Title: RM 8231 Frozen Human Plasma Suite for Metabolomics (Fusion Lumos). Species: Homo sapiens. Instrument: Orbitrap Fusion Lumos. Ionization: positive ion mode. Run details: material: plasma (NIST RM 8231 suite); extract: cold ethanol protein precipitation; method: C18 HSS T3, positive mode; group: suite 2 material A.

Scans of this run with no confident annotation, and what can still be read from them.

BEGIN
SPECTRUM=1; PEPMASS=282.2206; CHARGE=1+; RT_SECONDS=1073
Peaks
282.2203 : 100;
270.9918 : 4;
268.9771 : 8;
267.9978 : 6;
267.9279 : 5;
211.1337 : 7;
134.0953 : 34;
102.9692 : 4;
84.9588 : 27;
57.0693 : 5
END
Composition C20H28N+; not identified further.

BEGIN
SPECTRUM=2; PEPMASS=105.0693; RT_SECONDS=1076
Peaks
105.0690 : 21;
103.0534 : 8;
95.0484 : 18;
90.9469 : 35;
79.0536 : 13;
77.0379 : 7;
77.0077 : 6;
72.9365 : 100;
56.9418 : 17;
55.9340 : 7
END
Best ion formula, uncertain: C8H9+. Some main peaks are unassigned, so the spectrum may be mixed.

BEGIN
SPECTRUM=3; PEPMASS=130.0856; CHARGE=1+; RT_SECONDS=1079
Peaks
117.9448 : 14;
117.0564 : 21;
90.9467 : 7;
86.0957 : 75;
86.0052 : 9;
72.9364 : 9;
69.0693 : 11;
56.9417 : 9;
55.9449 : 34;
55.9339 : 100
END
Neutral losses: CO2 to 86.0957. Ion C6H12NO2+, likely [M+H]+ of C6H11NO2; structure open. Some main peaks are unassigned, so the spectrum may be mixed.

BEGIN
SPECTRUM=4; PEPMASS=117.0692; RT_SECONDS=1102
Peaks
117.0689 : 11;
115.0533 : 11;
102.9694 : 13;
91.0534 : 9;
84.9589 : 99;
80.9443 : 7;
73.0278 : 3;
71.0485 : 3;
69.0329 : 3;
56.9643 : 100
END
Composition C9H9+; not identified further. May be an in-source fragment. Some main peaks are unassigned, so the spectrum may be mixed.

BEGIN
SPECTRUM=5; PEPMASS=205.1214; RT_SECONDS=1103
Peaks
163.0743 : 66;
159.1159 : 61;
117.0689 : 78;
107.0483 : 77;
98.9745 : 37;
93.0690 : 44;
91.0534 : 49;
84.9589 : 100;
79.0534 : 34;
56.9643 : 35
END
Neutral losses: C3H6 to 163.0743, CH2O2 to 159.1159. Composition C13H17O2+; not identified further. (p = 0.99)

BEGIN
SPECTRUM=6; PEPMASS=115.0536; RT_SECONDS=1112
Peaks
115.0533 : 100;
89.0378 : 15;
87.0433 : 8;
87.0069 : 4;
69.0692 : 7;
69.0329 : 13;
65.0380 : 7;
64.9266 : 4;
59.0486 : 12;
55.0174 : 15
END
Best ion formula, uncertain: C9H7+. This spectrum alone may not be enough to confirm it.

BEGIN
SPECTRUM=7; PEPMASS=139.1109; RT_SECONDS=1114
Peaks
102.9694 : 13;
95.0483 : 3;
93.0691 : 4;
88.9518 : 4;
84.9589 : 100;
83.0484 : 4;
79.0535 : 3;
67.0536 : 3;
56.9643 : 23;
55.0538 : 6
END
Best ion formula, uncertain: C9H15O+. This spectrum alone may not be enough to confirm it. Some main peaks are unassigned, so the spectrum may be mixed.

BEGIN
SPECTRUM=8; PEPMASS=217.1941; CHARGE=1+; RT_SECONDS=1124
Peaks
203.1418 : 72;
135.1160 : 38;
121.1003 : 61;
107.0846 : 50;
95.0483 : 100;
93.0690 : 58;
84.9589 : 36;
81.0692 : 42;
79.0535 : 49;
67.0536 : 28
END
Best ion formula, uncertain: C16H25+. This spectrum alone may not be enough to confirm it. (p = 0.81)
